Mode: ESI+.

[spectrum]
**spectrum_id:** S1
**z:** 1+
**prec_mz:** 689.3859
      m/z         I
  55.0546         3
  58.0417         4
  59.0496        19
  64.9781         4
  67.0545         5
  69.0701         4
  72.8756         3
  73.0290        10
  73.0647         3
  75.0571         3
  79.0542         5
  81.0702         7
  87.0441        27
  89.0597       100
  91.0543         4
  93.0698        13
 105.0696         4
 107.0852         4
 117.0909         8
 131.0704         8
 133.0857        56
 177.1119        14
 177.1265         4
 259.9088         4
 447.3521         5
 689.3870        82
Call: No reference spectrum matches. Candidate ion formulas, none certain: C31H62O14P+ 0.23; C38H57O11+ 0.12. By mass alone: 131.0704 C6H11O3+, 117.0909 C6H13O2+, 93.0698 C7H9+, 89.0597 C4H9O2+, 87.0441 C4H7O2+, 81.0702 C6H9+, 73.0290 C3H5O2+, 67.0545 C5H7+, 59.0496 C3H7O+. Eluted at 284 s.

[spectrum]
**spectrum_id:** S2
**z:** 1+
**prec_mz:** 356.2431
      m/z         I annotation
  57.0703         7   C4H9+
  60.0812        20 C3H10N+
  67.0545        32   C5H7+
  69.0701        12   C5H9+
  79.0543        23   C6H7+
  81.0700        25   C6H9+
  83.0492         9  C5H7O+
  85.0284        27 C4H5O2+
  85.0648         8  C5H9O+
  91.0541        10   C7H7+
  93.0698        33   C7H9+
  95.0854        15  C7H11+
 105.0699        12   C8H9+
 107.0855        25  C8H11+
 109.1012         9  C8H13+
 119.0855        24  C9H11+
 123.0804         9 C8H11O+
 131.0854         8 C10H11+
 133.1011        13
 135.1167        53 C10H15+
 145.1010        11 C11H13+
 147.1166         9 C11H15+
 149.1325         8 C11H17+
 153.1273        88 C10H17O+
 159.1168        25 C12H15+
 177.1272        12 C12H17O+
 295.2455        28
 356.2420       100 C19H34NO5+ (precursor)
Call: A weak lead: CAR 12:2;O, C19H33NO5, [M+H]+. A better scan would help confirm this. Eluted at 268 s.

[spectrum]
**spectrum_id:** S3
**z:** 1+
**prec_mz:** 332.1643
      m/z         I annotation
  55.0547         9   C4H7+
  59.0495         1
  67.0546         1
  81.0699         2
  95.0854         1
 101.0596        10 C5H9O2+
 107.0856         1
 121.1013         1
 124.0755         2
 126.0914         1
 148.0752         2
 149.0600         1
 180.1020         1
 212.1064         1
 229.1335         4
 232.1120        52 C17H14N+
 233.1154         4
 238.0385         1
 255.1125         2
 271.1437         6
 273.1228         6
 289.1548         2
 332.1640       100 C22H22NO2+ (precursor)
Call: Ion C22H22NO2+, likely [M]+ of C22H22NO2; structure open. Eluted at 250 s.
Ranked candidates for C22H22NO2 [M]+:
- 0.48 5-(3,5-diphenylpyridin-1-ium-1-yl)pentanoic acid, O=C(O)CCCC[n+]1cc(-c2ccccc2)cc(-c2ccccc2)c1
- 0.06 O=C(O)CCCC[n+]1ccc(C=Cc2cccc3ccccc23)cc1 (in silico)
- 0.46 not listed

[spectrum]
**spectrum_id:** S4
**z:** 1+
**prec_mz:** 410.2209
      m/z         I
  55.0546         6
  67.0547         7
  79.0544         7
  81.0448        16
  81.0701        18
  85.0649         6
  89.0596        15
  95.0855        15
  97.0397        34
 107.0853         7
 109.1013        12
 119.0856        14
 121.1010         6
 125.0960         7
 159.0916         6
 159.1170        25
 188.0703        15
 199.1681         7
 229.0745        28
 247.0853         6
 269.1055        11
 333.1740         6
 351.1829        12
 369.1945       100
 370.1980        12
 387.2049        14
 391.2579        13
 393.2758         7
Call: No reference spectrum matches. No confident formula. By mass alone: 159.1170 C12H15+, 159.0916 C10H11N2+, 125.0960 C8H13O+, 121.1010 C9H13+, 119.0856 C9H11+, 109.1013 C8H13+, 107.0853 C8H11+, 97.0397 C4H5N2O+, 95.0855 C7H11+, 89.0596 C4H9O2+, 85.0649 C5H9O+, 81.0701 C6H9+, 81.0448 C4H5N2+, 79.0544 C6H7+, 67.0547 C5H7+, 55.0546 C4H7+. Eluted at 266 s.

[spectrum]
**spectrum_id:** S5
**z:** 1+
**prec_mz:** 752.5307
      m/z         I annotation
  67.0545        14   C5H7+
  71.0857         6  C5H11+
  81.0699        18   C6H9+
  83.0857         7  C6H11+
  93.0698         9   C7H9+
  95.0853         8  C7H11+
  97.1011         6  C7H13+
  99.0804         9 C6H11O+
 107.0856         6  C8H11+
 109.1011        17  C8H13+
 111.0803         6 C7H11O+
 125.0958         9 C8H13O+
 133.1011         7
 135.1167        10 C10H15+
 149.1324        22 C11H17+
 151.1116         9 C10H15O+
 155.1066        34 C9H15O2+
 159.1165        10 C12H15+
 161.1325         6 C12H17+
 173.1172       100 C9H17O3+
 177.1275         7 C12H17O+
 179.1433         6 C12H19O+
 189.1119        16 C9H17O4+
 195.1378        71 C12H19O2+
 213.1483        69 C12H21O3+
 277.2156        45 C18H29O2+
 295.2260        50 C18H31O3+
 387.2531         6 C24H35O4+
Call: Best ion formula, uncertain: C42H74NO10+. Eluted at 262 s.
Ranked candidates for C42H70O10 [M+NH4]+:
- 0.24 17-Epi-deoxy(O-8)-salinomycin, CCC(C(=O)O)C1CCC(C)C(C(C)C(O)C(C)C(=O)C(CC)C2OC3(C=CCC4(CCC(C)(C5CCC(O)(CC)C(C)O5)O4)O3)C(C)CC2C)O1
- 0.08 CCC(C=O)C1CCC(C)C(C(C)C(O)C(C)C(=O)C(CC)C2OC3(C=CC(O)C4(CCC(C)(C5CCC(O)(CC)C(C)O5)O4)O3)C(C)CC2C)O1
- 0.05 CCC(CC(C)C(O)C(C)C1OC(C(CC)C(=O)O)CCC1C)C1OC2(C=CC(=O)C3(CCC(C)(C4CCC(O)(CC)C(C)O4)O3)O2)C(C)CC1C
- 0.04 CCC1CCC(C2(C)CCC3(O2)OC2(CCC3=O)OC(C(CC)C(=O)C(C)C(O)C(C)C3OC(C(CC)C(=O)O)CCC3C)C(C)CC2C)OC1C
- 0.03 CCC(C(=O)O)C1CCC(C)C(C(C)CC(C)C(=O)C(CC)C2OC3(OC4(C=CC3O)CCC(C)(C3CCC(O)(CC)C(C)O3)O4)C(C)CC2C)O1
- 0.56 not listed

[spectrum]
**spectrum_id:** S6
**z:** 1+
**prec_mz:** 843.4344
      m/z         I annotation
  55.0547        11   C4H7+
  67.0545        18   C5H7+
  79.0545        36   C6H7+
  81.0336        49  C5H5O+
  81.0698        10   C6H9+
  83.0490        27  C5H7O+
  89.0595        35 C4H9O2+
  91.0541        10   C7H7+
  93.0697        10   C7H9+
  95.0491        20  C6H7O+
  95.0852        10  C7H11+
  97.0648         7  C6H9O+
 105.0696        18   C8H9+
 107.0492         8  C7H7O+
 107.0857         6  C8H11+
 117.0699         7   C9H9+
 119.0851        10  C9H11+
 121.0645         6  C8H9O+
 129.0696         9  C10H9+
 131.0856        19 C10H11+
 133.0857        10
 141.0905         6 C8H13O2+
 157.1019         6 C12H13+
 423.1851        10 C18H31O11+
 441.1950        48 C18H33O12+
 459.2049       100 C18H35O13+
 477.2144         8
 624.1940         6
Call: Best ion formula, uncertain: C42H67O17+. Eluted at 268 s.

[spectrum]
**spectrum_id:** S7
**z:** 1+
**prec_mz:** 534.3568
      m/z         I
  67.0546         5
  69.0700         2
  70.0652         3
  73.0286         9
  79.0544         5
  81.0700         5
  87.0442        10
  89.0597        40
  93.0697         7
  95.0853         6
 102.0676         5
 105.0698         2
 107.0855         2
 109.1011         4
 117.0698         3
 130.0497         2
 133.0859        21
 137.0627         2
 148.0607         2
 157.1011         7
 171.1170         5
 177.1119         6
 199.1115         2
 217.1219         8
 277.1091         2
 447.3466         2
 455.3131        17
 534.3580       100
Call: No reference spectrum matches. No confident formula. By mass alone: 171.1170 C13H15+, 157.1011 C12H13+, 130.0497 C5H8NO3+, 117.0698 C9H9+, 109.1011 C8H13+, 105.0698 C8H9+, 95.0853 C7H11+, 93.0697 C7H9+, 89.0597 C4H9O2+, 87.0442 C4H7O2+, 81.0700 C6H9+, 79.0544 C6H7+, 73.0286 C3H5O2+, 70.0652 C4H8N+, 69.0700 C5H9+, 67.0546 C5H7+. Eluted at 281 s.

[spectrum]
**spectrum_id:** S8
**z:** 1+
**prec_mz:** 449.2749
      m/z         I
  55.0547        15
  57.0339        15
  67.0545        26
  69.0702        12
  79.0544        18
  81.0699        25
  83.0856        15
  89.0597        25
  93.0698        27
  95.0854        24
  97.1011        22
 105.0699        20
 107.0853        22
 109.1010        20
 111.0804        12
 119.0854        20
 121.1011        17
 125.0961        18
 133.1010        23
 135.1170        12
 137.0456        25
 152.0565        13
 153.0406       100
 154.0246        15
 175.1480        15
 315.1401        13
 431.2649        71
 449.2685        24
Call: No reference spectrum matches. Candidate ion formulas, none certain: C23H37N4O5+ 0.68. If right, neutral C23H36N4O5, [M+H]+. Assuming C23H37N4O5+: main product ions: 431.2649 C23H35N4O4+, 175.1480 C13H19+, 154.0246 C5H4N3O3+, 153.0406 C5H5N4O2+, 137.0456 C5H5N4O+, 135.1170 C10H15+, 125.0961 C8H13O+, 121.1011 C9H13+, 119.0854 C9H11+, 111.0804 C7H11O+, 109.1010 C8H13+, 107.0853 C8H11+, 105.0699 C8H9+, 97.1011 C7H13+, 95.0854 C7H11+, 93.0698 C7H9+, 83.0856 C6H11+, 81.0699 C6H9+, 79.0544 C6H7+, 69.0702 C5H9+, 67.0545 C5H7+, 57.0339 C3H5O+, 55.0547 C4H7+. Neutral losses: H2O to 431.2649. Eluted at 290 s.

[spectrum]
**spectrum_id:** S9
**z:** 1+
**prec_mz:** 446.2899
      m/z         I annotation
  76.0394        54 C2H6NO2+
  79.0543        12   C6H7+
  81.0336        13  C5H5O+
  81.0700        14   C6H9+
  86.0963         9 C5H12N+
  93.0699        19   C7H9+
  95.0855        12  C7H11+
 105.0697        13   C8H9+
 107.0855        12  C8H11+
 119.0854        15  C9H11+
 121.1010        18  C9H13+
 133.1008        10
 137.0457       100
 145.1005        10 C11H13+
 147.1166        20 C11H15+
 157.1013         9 C12H13+
 159.1164        15 C12H15+
 193.1218        11 C12H17O2+
 195.1163        16 C15H15+
 197.1324        12 C15H17+
 261.1636         9
 293.2107        17 C18H29O3+
 347.2371        29 C25H31O+
 365.2475        43 C25H33O2+
 375.2324        26 C26H31O2+
 393.2420        38 C26H33O3+
 411.2527        28 C26H35O4+
 429.2502        41
Call: Best ion formula, uncertain: C26H40NO5+. Eluted at 289 s.

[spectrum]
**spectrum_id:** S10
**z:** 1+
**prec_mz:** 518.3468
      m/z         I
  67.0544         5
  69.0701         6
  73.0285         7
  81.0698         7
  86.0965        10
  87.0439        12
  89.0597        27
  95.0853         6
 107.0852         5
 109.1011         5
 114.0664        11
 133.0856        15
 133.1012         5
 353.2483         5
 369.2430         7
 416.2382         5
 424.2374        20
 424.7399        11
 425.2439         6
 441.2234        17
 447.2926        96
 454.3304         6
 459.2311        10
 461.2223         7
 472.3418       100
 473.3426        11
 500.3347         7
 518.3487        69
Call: The ion is C30H48NO6+. Eluted at 273 s.

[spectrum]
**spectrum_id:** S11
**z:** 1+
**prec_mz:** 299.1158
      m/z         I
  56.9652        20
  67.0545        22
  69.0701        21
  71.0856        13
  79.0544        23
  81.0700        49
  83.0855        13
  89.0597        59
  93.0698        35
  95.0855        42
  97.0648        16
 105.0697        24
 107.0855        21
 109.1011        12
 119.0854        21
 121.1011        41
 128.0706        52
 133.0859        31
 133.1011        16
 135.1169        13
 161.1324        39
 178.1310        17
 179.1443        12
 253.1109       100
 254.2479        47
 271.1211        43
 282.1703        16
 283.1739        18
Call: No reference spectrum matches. Candidate ion formulas, none certain: C14H20ClN2O3+ 0.21. Neutral losses: CO to 271.1211, CH2O2 to 253.1109. By mass alone: 161.1324 C12H17+, 135.1169 C10H15+, 128.0706 C6H10NO2+, 121.1011 C9H13+, 119.0854 C9H11+, 109.1011 C8H13+, 107.0855 C8H11+, 105.0697 C8H9+, 97.0648 C6H9O+, 95.0855 C7H11+, 93.0698 C7H9+, 89.0597 C4H9O2+, 83.0855 C6H11+, 81.0700 C6H9+, 79.0544 C6H7+, 71.0856 C5H11+, 69.0701 C5H9+, 67.0545 C5H7+. Eluted at 287 s.

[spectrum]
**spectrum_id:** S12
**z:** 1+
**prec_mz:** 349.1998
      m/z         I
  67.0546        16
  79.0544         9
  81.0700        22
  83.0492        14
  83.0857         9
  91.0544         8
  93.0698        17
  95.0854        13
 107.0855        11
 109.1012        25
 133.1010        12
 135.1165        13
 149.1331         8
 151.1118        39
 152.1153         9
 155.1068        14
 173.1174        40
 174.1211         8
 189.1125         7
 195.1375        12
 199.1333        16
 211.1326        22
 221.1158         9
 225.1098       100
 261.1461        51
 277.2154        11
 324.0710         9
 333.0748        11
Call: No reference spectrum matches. No confident formula. By mass alone: 173.1174 C9H17O3+, 155.1068 C9H15O2+, 151.1118 C10H15O+, 149.1331 C11H17+, 135.1165 C10H15+, 109.1012 C8H13+, 107.0855 C8H11+, 95.0854 C7H11+, 93.0698 C7H9+, 91.0544 C7H7+, 83.0857 C6H11+, 83.0492 C5H7O+, 81.0700 C6H9+, 79.0544 C6H7+, 67.0546 C5H7+. Eluted at 272 s.

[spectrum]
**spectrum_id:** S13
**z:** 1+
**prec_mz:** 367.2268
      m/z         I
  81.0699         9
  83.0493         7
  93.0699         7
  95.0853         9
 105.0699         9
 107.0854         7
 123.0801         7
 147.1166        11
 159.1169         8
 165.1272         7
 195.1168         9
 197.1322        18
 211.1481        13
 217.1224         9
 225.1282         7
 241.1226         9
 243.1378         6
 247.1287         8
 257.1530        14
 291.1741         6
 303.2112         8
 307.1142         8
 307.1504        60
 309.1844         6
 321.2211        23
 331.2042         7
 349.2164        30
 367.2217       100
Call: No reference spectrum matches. No confident formula. Neutral losses: H2O to 349.2164, CH2O2 to 321.2211, CH2O2 + H2O to 303.2112. By mass alone: 159.1169 C12H15+, 147.1166 C11H15+, 107.0854 C8H11+, 105.0699 C8H9+, 95.0853 C7H11+, 93.0699 C7H9+, 83.0493 C5H7O+, 81.0699 C6H9+. Eluted at 268 s.

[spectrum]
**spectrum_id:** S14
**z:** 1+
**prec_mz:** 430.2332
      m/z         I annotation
  70.0652         7  C4H8N+
  71.0856         5  C5H11+
  72.0807         6 C4H10N+
  81.0699        10   C6H9+
  86.0961         8 C5H12N+
  87.0437         8 C4H7O2+
  89.0597        17
  93.0696         7   C7H9+
  95.0856        12  C7H11+
 100.0752         7 C5H10NO+
 107.0849         6  C8H11+
 109.1008        10  C8H13+
 116.0704        16 C5H10NO2+
 133.0853         8
 145.1005         5 C11H13+
 146.0269        10
 152.0699         7 C8H10NO2+
 183.0280         5 C8H7O5+
 229.1331        34 C14H17N2O+
 260.1259         7
 271.1438        15 C16H19N2O2+
 289.1539        50 C16H21N2O3+
 299.1377        15 C17H19N2O3+
 317.1478         5 C17H21N2O4+
 369.2155         7 C22H29N2O3+
 386.2438       100 C22H32N3O3+
 387.2448         8
 430.2309        80 C23H32N3O5+ (precursor)
Call: Best ion formula, uncertain: C23H32N3O5+. Eluted at 254 s.

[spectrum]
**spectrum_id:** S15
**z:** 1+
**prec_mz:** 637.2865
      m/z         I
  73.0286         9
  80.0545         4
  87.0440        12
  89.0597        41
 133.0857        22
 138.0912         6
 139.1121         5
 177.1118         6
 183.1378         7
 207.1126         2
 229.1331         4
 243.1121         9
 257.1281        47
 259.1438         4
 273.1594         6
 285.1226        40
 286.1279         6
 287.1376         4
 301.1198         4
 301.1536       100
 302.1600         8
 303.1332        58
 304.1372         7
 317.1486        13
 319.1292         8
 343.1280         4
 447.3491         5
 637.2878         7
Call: Best ion formula, uncertain: C32H45O13+. The call may need more than this one scan. Some main peaks are unassigned, so the spectrum may be mixed. Eluted at 289 s.

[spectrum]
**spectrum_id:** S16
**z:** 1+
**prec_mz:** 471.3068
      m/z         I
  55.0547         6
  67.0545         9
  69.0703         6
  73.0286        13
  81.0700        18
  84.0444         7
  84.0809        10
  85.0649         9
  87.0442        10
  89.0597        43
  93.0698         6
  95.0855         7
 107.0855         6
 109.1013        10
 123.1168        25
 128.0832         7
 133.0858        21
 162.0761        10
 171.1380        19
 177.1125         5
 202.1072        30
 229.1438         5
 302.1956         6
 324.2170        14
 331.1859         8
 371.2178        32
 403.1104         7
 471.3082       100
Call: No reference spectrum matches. Candidate ion formulas, none certain: C24H43N2O7+ 0.15. By mass alone: 171.1380 C10H19O2+, 123.1168 C9H15+, 109.1013 C8H13+, 107.0855 C8H11+, 95.0855 C7H11+, 93.0698 C7H9+, 89.0597 C4H9O2+, 87.0442 C4H7O2+, 85.0649 C5H9O+, 84.0809 C5H10N+, 84.0444 C4H6NO+, 81.0700 C6H9+, 73.0286 C3H5O2+, 69.0703 C5H9+, 67.0545 C5H7+, 55.0547 C4H7+. Eluted at 270 s.

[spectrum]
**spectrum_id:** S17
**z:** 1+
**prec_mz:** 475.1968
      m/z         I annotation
  67.0546         2
  71.0856         2
  81.0699         4
  87.0440         2
  89.0596        10 C4H9O2+
  93.0700         4
  95.0854         3
 105.0697         2
 109.1010         3
 119.0853         3
 133.0858         7
 143.1064         3
 159.1166         5 C12H15+
 165.0885        43 C8H14NaO2+
 166.0912         3
 177.1115         3
 183.0992        28 C8H16NaO3+
 201.1270         3
 202.9621         7 C4H4NaO6S+
 219.1383         5 C14H19O2+
 220.9727         3
 237.1092         4
 265.1042       100 C12H18NaO5+
 266.1078         7
 345.0614         4
 363.0704         7 C12H20NaO9S+
 411.1487         3
 429.1627         4
Call: Ion C20H36NaO9S+, likely [M+Na]+ of C20H36O9S; structure open. Eluted at 286 s.

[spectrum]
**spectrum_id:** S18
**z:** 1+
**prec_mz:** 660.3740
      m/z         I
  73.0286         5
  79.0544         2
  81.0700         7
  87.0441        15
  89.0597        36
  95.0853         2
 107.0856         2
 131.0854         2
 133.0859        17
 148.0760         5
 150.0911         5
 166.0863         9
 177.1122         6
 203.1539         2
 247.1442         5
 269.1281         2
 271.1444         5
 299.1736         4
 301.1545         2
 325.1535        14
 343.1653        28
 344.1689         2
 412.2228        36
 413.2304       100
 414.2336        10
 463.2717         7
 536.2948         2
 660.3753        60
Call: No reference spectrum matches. No confident formula. By mass alone: 89.0597 C4H9O2+, 87.0441 C4H7O2+, 81.0700 C6H9+, 73.0286 C3H5O2+. Eluted at 255 s.

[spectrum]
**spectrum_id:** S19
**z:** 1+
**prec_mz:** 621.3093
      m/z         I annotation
  58.0417         3
  67.0157         3
  73.0286        16 C3H5O2+
  73.0649         7  C4H9O+
  80.0545        10
  87.0440        19 C4H7O2+
  89.0597       100 C4H9O2+
  90.0629         6
 102.0674        10
 107.0701         3
 117.0910         4 C6H13O2+
 124.0813         4
 129.0906         2
 131.0701         4
 133.0858        51
 134.0890         4
 144.0770         4
 146.0937         3
 164.0708         4
 166.0899         4
 177.1120        18 C8H17O4+
 182.0813         2
 188.1033         4
 199.1246         3
 221.1384         4 C10H21O5+
 283.1746         5 C12H27O7+
 447.3473         5
 621.3115         6 C27H50NaO14+ (precursor)
Call: Ion C27H50NaO14+, likely [M+Na]+ of C27H50O14; structure open. This ion alone may not settle the call. Eluted at 247 s.

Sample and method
Organism: Homo sapiens
Instrument: Q Exactive
Study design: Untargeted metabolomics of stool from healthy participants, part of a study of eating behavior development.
Sample metadata: extract: ethanol-water (9:1); method: C18 RP-UHPLC, Q Exactive, positive mode; material: stool; clinical group: healthy
Project: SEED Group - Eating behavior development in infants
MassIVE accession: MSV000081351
